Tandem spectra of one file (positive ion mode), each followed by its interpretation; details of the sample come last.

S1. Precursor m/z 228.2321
vs [>50%]	228.232 [precursor]
s [15-50%]	60.045 [C2H6NO+]
m [4-15%]	57.071 [C4H9+]; 71.086 [C5H11+]; 95.086 [C7H11+]; 116.952; 118.968; 119.975; 163.965; 186.981
-> C14H30NO+; most likely C14H29NO as [M+H]+. No structure assigned. RT = 8.3 min.
Ranked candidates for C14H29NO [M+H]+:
  47% N-dodecylacetamide, CCCCCCCCCCCCNC(C)=O
  53% none of these

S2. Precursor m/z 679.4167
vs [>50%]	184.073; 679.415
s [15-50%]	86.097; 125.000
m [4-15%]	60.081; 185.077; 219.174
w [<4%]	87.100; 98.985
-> Low-mass fragments fit 86.097 C5H12N+, 60.081 C3H10N+. Formula: undetermined. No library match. RT = 8.3 min

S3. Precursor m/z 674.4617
vs [>50%]	107.049 [C7H7O+ hydroxybenzyl]; 163.112 [C11H15O+]; 267.122 [C14H19O5+]; 323.185 [C18H27O5+]
s [15-50%]	83.050 [C5H7O+]; 149.060 [C9H9O2+]; 219.174 [C15H23O+]; 433.185 [C23H29O8+]; 489.248 [C27H37O8+]; 527.300
-> [M+NH4]+ of C39H60O8, probably CC(C)(C)c1cc(CCC(=O)OCC(CO)(CO)COC(=O)CCc2cc(C(C)(C)C)c(O)c(C(C)(C)C)c2)cc(C(C)(C)C)c1O. Class: Benzene and substituted derivatives. RT = 8.3 min.
Ranked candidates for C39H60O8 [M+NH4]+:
  76% CC(C)(C)c1cc(CCC(=O)OCC(CO)(CO)COC(=O)CCc2cc(C(C)(C)C)c(O)c(C(C)(C)C)c2)cc(C(C)(C)C)c1O
  24% none of these

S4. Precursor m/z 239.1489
vs [>50%]	89.060 [C4H9O2+]
s [15-50%]	133.086 [C6H13O3+]
m [4-15%]	57.071 [C4H9+]; 67.055 [C5H7+]; 71.086 [C5H11+]; 81.070 [C6H9+]; 177.112 [C8H17O4+ (loss of C2H6O2)]; 239.147 [precursor]
-> [M+H]+ of C10H22O6, probably pentaethylene glycol, OCCOCCOCCOCCOCCO. RT = 8.4 min.
Ranked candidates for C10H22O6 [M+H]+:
  89% pentaethylene glycol, OCCOCCOCCOCCOCCO
  11% none of these

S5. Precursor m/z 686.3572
vs [>50%]	83.050 [C5H7O+]; 181.026 [C5H10O5P+]; 669.331 [C34H55O9P2+ (loss of NH3)]
s [15-50%]	57.071 [C4H9+]; 147.117 [C11H15+]; 189.031 [C7H10O4P+]; 227.047 [C10H12O4P+]; 313.119 [C15H22O5P+]; 369.182 [C19H30O5P+]; 613.268 [C30H47O9P2+ (loss of C4H11N)]
-> C34H58NO9P2+; most likely C34H54O9P2 as [M+NH4]+. No structure assigned. RT = 8.4 min

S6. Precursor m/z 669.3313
vs [>50%]	83.050 [C5H7O+]; 181.026 [C5H10O5P+]
s [15-50%]	57.071 [C4H9+]; 147.117 [C11H15+]; 189.031 [C7H10O4P+]; 227.047 [C10H12O4P+]; 313.119 [C15H22O5P+]; 369.182 [C19H30O5P+]; 613.268 [C30H47O9P2+ (loss of C4H8)]; 669.331 [precursor]
-> C34H55O9P2+; most likely C34H54O9P2 as [M+H]+. No structure assigned. RT = 8.4 min.
Ranked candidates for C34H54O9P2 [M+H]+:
  19% COP(=O)(OCC1(CO)COP(=O)(Oc2ccc(C(C)(C)C)cc2C(C)(C)C)OC1)Oc1ccc(C(C)(C)C)cc1C(C)(C)C (in silico)
  81% none of these

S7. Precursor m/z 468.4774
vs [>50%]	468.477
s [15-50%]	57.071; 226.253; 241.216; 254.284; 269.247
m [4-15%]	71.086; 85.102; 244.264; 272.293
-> Ranked ion formulas (unconfirmed): C30H62NO2+ 0.88. If right, neutral C30H61NO2, [M+H]+. If C30H62NO2+: main product ions: 269.247 C17H33O2+, 254.284 C17H36N+, 244.264 C15H34NO+, 241.216 C15H29O2+, 226.253 C15H32N+, 85.102 C6H13+, 71.086 C5H11+, 57.071 C4H9+. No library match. RT = 8.4 min

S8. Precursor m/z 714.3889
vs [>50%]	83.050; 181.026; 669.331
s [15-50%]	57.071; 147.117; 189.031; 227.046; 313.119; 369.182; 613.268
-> Neutral losses: C2H7N to 669.331. Low-mass fragments fit 147.117 C11H15+, 83.050 C5H7O+, 57.071 C4H9+. Formula: undetermined. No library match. RT = 8.4 min

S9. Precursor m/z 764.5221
vs [>50%]	623.502
s [15-50%]	57.071 [C4H9+]; 67.055 [C5H7+]; 71.086 [C5H11+]; 79.055 [C6H7+]; 81.070 [C6H9+]; 86.097 [C5H12N+]; 91.055 [C7H7+]; 95.086 [C7H11+]; 184.073 [C5H15NO4P+]
-> Best ion formula, uncertain: C43H75NO8P+. RT = 8.4 min

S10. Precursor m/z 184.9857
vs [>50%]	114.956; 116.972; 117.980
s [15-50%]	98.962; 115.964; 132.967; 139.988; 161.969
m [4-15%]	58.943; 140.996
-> Likely inorganic or metal-containing ion. RT = 8.4 min

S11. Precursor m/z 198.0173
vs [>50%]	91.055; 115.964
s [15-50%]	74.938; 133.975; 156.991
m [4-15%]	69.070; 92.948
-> Formula: undetermined. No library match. RT = 8.4 min

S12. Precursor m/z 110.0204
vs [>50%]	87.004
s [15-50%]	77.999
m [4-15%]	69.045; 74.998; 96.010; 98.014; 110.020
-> Likely magnesium adduct ion: MgC2H4N3O+. This scan alone may not settle the call. RT = 8.4 min

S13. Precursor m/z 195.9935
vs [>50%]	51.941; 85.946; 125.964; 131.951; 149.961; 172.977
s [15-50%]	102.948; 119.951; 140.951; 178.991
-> Likely inorganic or metal-containing ion. RT = 8.4 min

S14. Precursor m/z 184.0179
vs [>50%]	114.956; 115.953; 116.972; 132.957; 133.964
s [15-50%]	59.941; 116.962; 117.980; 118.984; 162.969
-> Likely inorganic or metal-containing ion. RT = 8.4 min

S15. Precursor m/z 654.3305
vs [>50%]	83.050 [C5H7O+]; 147.117 [C11H15+]; 337.023; 581.242 [C29H43O8P2+ (loss of C4H11N)]; 637.304 [C33H51O8P2+ (loss of NH3)]
s [15-50%]	57.071 [C4H9+]; 393.085; 469.118 [C21H27O8P2+]; 525.179 [C25H35O8P2+]
m [4-15%]	91.055 [C7H7+]
-> Tentatively CC(C)(C)c1ccc(OP2(=O)OCC3(CO2)COP(=O)(Oc2ccc(C(C)(C)C)cc2C(C)(C)C)OC3)c(C(C)(C)C)c1 (C33H50O8P2, [M+NH4]+). RT = 8.4 min.
Ranked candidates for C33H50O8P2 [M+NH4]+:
  51% CC(C)(C)c1ccc(OP2(=O)OCC3(CO2)COP(=O)(Oc2ccc(C(C)(C)C)cc2C(C)(C)C)OC3)c(C(C)(C)C)c1
  49% none of these

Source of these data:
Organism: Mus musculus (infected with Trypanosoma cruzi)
MS platform: Q Exactive
Material: blood plasma
Latitude and longitude as deposited: 35.19 N, 97.44 W
Extract: methanol (100%)
Treatment: untreated
Method: polar C18, positive mode, Q Exactive
Health: chronic Chagas disease
Dataset: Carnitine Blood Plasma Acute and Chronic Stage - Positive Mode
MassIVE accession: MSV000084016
